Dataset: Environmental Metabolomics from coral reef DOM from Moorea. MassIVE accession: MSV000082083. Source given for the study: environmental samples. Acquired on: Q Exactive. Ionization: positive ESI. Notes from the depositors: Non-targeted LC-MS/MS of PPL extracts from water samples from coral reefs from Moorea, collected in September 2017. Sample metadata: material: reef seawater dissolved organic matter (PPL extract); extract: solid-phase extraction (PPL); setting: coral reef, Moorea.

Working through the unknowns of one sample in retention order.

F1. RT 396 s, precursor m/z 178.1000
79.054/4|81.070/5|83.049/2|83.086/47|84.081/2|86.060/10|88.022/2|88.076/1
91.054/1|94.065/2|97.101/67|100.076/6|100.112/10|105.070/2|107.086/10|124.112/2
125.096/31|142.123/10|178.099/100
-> Tentatively 8-chlorooctanamide, NC(=O)CCCCCCCCl (C8H16ClNO, [M+H]+). Class: Fatty Acyls.
Annotated peaks: m/z 79.054 C6H7+; m/z 81.070 C6H9+; m/z 83.086 C6H11+; m/z 86.060 C4H8NO+; m/z 97.101 C7H13+; m/z 100.076 C5H10NO+; m/z 100.112 C6H14N+; m/z 142.123 C8H16NO+; m/z 178.099 C8H17ClNO+ precursor
Ranked candidates for C8H16ClNO [M+H]+: 0.64 8-chlorooctanamide, NC(=O)CCCCCCCCl; 0.36 something else

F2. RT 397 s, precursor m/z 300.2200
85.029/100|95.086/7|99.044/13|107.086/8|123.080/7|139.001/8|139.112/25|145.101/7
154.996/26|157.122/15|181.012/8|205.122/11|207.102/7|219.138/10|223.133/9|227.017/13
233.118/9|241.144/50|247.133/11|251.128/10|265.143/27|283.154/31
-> Small ions: 107.086 C8H11+, 99.044 C5H7O2+, 95.086 C7H11+, 85.029 C4H5O2+.

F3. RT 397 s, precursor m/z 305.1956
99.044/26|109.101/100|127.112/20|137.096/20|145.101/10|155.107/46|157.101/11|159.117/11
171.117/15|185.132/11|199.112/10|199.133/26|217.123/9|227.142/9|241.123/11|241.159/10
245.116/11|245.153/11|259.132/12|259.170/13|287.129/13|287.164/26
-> Ion C15H29O6+, likely [M+H]+ of C15H28O6; structure open. A better scan would help confirm this.
Annotated peaks: m/z 99.044 C5H7O2+; m/z 109.101 C8H13+; m/z 127.112 C8H15O+; m/z 137.096 C9H13O+; m/z 145.101 C11H13+; m/z 155.107 C9H15O2+; m/z 157.101 C12H13+; m/z 159.117 C12H15+; m/z 171.117 C13H15+; m/z 185.132 C14H17+; m/z 199.133 C11H19O3+; m/z 217.123 C14H17O2+

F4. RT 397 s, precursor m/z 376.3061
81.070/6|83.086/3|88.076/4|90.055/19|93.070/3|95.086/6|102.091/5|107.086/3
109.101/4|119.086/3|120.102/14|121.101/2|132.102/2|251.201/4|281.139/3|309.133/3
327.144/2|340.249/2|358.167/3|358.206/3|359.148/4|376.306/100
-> Ion formula probably C20H42NO5+.
Annotated peaks: m/z 81.070 C6H9+; m/z 83.086 C6H11+; m/z 88.076 C4H10NO+; m/z 90.055 C3H8NO2+; m/z 93.070 C7H9+; m/z 95.086 C7H11+; m/z 102.091 C5H12NO+; m/z 107.086 C8H11+; m/z 109.101 C8H13+; m/z 119.086 C9H11+; m/z 120.102 C5H14NO2+; m/z 121.101 C9H13+; m/z 132.102 C6H14NO2+; m/z 376.306 C20H42NO5+ precursor

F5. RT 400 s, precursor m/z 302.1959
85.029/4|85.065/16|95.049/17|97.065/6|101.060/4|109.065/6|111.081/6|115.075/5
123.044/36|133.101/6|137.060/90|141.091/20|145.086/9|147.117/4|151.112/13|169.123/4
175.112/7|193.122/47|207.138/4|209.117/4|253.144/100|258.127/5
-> Ion C15H28NO5+, likely [M+NH4]+ of C15H24O5; structure open.
Annotated peaks: m/z 85.065 C5H9O+; m/z 95.049 C6H7O+; m/z 97.065 C6H9O+; m/z 101.060 C5H9O2+; m/z 109.065 C7H9O+; m/z 111.081 C7H11O+; m/z 115.075 C6H11O2+; m/z 123.044 C7H7O2+; m/z 133.101 C10H13+; m/z 137.060 C8H9O2+; m/z 141.091 C8H13O2+; m/z 145.086 C7H13O3+; m/z 147.117 C11H15+; m/z 151.112 C10H15O+; m/z 169.123 C10H17O2+; m/z 175.112 C12H15O+; m/z 193.122 C12H17O2+; m/z 207.138 C13H19O2+; m/z 209.117 C12H17O3+; m/z 253.144 C14H21O4+

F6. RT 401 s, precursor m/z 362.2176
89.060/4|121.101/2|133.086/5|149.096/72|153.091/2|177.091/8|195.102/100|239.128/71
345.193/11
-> Ion formula probably C17H32NO7+. This ion alone may not settle the call.
Annotated peaks: m/z 133.086 C6H13O3+; m/z 149.096 C10H13O+; m/z 177.091 C11H13O2+; m/z 195.102 C11H15O3+

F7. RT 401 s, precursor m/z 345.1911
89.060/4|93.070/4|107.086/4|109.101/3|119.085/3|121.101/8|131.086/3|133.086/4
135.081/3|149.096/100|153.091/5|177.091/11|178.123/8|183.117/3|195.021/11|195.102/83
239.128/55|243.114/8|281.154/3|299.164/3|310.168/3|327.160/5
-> Ion formula probably C17H29O7+.
Annotated peaks: m/z 93.070 C7H9+; m/z 121.101 C9H13+; m/z 149.096 C10H13O+; m/z 153.091 C9H13O2+; m/z 177.091 C11H13O2+; m/z 195.102 C11H15O3+; m/z 239.128 C13H19O4+

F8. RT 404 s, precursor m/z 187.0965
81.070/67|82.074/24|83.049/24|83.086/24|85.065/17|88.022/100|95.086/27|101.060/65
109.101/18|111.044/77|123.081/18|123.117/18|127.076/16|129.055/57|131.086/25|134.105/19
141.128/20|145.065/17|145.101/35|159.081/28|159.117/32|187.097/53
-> The ion is C9H15O4+. May be an in-source fragment.
Annotated peaks: m/z 81.070 C6H9+; m/z 83.049 C5H7O+; m/z 83.086 C6H11+; m/z 85.065 C5H9O+; m/z 95.086 C7H11+; m/z 101.060 C5H9O2+; m/z 109.101 C8H13+; m/z 111.044 C6H7O2+; m/z 123.081 C8H11O+; m/z 127.076 C7H11O2+; m/z 129.055 C6H9O3+; m/z 187.097 C9H15O4+ precursor

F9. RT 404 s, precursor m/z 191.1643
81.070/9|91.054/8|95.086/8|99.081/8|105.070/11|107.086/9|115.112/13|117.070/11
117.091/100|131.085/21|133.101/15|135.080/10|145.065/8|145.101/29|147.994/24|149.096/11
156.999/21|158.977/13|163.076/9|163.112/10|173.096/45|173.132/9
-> Ion C10H23O3+, likely [M+H]+ of C10H22O3; structure open.

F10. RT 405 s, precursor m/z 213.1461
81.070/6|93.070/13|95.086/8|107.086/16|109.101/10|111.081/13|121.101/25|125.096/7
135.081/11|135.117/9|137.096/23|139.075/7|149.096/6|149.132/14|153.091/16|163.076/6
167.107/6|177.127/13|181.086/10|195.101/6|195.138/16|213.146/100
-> The ion is C10H22NaO3+. This ion alone may not settle the call.

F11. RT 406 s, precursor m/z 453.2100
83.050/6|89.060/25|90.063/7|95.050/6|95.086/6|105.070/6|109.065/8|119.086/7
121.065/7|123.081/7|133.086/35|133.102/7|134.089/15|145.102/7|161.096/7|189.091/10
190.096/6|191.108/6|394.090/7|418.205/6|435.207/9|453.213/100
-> Small ions: 133.102 C10H13+, 133.086 C6H13O3+, 123.081 C8H11O+, 121.065 C8H9O+, 119.086 C9H11+, 109.065 C7H9O+, 105.070 C8H9+, 95.050 C6H7O+, 89.060 C4H9O2+, 83.050 C5H7O+.

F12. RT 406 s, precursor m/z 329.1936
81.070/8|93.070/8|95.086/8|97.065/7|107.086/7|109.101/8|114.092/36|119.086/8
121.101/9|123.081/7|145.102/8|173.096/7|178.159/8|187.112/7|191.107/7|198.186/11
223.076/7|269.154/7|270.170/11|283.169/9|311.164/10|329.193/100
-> Ion formula probably C13H25N6O4+. This spectrum alone may not be enough to confirm it.
Annotated peaks: m/z 81.070 C6H9+; m/z 93.070 C7H9+; m/z 95.086 C7H11+; m/z 97.065 C6H9O+; m/z 107.086 C8H11+; m/z 109.101 C8H13+; m/z 114.092 C6H12NO+; m/z 119.086 C9H11+; m/z 121.101 C9H13+; m/z 123.081 C8H11O+; m/z 329.193 C13H25N6O4+ precursor
Ranked candidates for C13H24N6O4 [M+H]+: 0.35 H-Gly-Pro-Arg-OH, NCC(=O)N1CCCC1C(=O)NC(CCCN=C(N)N)C(=O)O; 0.65 something else

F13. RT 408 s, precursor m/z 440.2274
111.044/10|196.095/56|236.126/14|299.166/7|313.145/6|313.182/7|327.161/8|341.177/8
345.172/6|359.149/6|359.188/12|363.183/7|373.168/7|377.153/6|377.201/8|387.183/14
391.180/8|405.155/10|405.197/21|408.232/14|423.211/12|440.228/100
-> The ion is C22H34NO8+. A better scan would help confirm this.

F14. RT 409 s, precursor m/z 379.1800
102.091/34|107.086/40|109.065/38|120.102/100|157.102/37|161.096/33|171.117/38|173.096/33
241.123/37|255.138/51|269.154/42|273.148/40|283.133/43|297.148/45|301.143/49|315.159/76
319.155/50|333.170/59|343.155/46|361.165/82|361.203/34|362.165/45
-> Small ions: 171.117 C13H15+, 161.096 C11H13O+, 157.102 C12H13+, 120.102 C5H14NO2+, 109.065 C7H9O+, 107.086 C8H11+, 102.091 C5H12NO+.

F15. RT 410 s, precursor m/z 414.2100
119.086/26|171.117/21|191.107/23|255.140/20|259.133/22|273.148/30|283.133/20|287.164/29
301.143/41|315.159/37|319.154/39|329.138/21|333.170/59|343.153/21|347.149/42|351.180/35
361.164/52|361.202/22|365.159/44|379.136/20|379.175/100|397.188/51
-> Ion formula probably C18H33NNaO8+. This ion alone may not settle the call.

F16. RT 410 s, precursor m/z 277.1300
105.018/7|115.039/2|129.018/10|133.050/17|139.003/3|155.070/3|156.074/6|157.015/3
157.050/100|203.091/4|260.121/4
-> Small ions: 157.050 C7H9O4+, 133.050 C5H9O4+, 129.018 C5H5O4+, 105.018 C3H5O4+.

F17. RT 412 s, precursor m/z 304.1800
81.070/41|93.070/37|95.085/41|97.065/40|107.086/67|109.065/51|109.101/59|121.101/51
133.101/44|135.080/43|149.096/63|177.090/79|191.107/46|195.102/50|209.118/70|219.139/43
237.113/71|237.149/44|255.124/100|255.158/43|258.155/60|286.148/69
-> Small ions: 133.101 C10H13+, 121.101 C9H13+, 109.101 C8H13+, 109.065 C7H9O+, 107.086 C8H11+, 97.065 C6H9O+, 95.085 C7H11+, 93.070 C7H9+, 81.070 C6H9+.

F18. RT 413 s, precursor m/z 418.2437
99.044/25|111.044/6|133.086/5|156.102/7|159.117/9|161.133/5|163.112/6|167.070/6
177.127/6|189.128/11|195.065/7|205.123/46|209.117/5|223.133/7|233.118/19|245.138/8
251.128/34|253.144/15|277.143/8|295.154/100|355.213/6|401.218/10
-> The ion is C20H36NO8+. Much of the strong signal is not assigned to this ion.

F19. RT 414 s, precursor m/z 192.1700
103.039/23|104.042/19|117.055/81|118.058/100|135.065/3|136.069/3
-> Unassigned.

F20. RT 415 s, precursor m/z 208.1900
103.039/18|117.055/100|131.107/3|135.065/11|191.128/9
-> Ion formula probably C10H26NO3+. A better scan would help confirm this. Much of the strong signal is not assigned to this ion.

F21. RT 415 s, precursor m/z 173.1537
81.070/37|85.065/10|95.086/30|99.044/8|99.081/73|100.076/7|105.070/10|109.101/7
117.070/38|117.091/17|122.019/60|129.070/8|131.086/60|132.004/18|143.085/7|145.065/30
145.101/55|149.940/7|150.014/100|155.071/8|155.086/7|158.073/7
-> Ion C10H21O2+, likely [M+H]+ of C10H20O2; structure open.

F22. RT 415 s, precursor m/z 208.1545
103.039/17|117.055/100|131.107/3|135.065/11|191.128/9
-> Ion C9H22NO4+, likely [M+NH4]+ of C9H18O4; structure open. Much of the strong signal is not assigned to this ion.
